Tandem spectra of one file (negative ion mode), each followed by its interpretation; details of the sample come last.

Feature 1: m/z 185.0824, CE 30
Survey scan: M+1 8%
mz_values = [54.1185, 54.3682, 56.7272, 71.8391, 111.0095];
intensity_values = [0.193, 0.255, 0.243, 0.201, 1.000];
label = ["", "", "", "", "C5H3O3- loss of C4H10O"]
Annotation?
Ion C9H13O4-, likely [M-H]- of C9H14O4; structure open. This scan alone may not settle the call. Retention 263 s.

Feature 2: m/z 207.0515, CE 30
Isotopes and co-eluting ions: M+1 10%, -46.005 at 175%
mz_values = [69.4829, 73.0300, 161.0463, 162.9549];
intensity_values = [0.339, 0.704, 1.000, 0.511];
label = ["", "C3H5O2-", "C6H9O5- loss of CH2O2", ""]
Best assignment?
The ion is C7H11O7-. Retention 261 s.

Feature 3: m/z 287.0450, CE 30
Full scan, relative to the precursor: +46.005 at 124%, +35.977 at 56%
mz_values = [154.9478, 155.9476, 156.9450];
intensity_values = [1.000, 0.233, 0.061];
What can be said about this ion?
Reads as inorganic or metal-containing ion. This scan alone may not settle the call. Retention 262 s.

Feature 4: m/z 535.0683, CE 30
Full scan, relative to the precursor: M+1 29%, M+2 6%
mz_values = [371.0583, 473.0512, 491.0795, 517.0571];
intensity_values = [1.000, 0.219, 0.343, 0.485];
label = ["", "", "C29H15O8- loss of CO2", ""]
What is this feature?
Ion formula probably C30H15O10-. Retention 262 s.
Structure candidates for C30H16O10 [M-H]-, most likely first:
  O=C(O)c1cc(O)c2c(c1)C(=C1c3cccc(O)c3C(=O)c3c(O)cc(C(=O)O)cc31)c1cccc(O)c1C2=O: 10%
  none of these: 90%

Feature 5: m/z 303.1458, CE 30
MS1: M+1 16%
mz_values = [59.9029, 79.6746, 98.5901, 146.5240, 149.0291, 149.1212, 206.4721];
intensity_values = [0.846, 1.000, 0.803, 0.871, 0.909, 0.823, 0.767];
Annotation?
Ion formula probably C14H23O7-. This scan alone may not settle the call. Much of the strong signal is not assigned to this ion. Retention 261 s.

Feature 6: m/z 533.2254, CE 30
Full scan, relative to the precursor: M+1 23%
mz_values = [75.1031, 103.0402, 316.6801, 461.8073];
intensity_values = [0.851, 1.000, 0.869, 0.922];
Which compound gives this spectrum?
Ion formula probably C24H37O13-. Much of the strong signal is not assigned to this ion. Retention 262 s.

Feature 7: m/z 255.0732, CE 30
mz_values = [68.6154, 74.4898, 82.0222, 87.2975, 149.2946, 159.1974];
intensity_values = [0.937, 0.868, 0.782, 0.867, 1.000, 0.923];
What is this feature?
Ion formula probably C8H15O9-. Another ion of the same compound would help confirm this. Much of the strong signal is not assigned to this ion. Retention 261 s.

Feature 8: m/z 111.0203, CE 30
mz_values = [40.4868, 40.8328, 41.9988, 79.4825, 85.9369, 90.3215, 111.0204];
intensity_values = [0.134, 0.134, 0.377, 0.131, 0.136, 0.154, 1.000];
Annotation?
The ion is C4H3N2O2-. This scan alone may not settle the call. Retention 262 s.

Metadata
Source: Staphylococcus xylosus
Mass spectrometer: Thermo Orbitrap Exploris 120
Study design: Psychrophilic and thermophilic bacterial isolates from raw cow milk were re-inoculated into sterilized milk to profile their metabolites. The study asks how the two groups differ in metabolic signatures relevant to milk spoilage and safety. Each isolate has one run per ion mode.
Strain: isolate E63
Group: psychrophile
Method: negative ion mode
Material: sterilized milk culture
Treatment: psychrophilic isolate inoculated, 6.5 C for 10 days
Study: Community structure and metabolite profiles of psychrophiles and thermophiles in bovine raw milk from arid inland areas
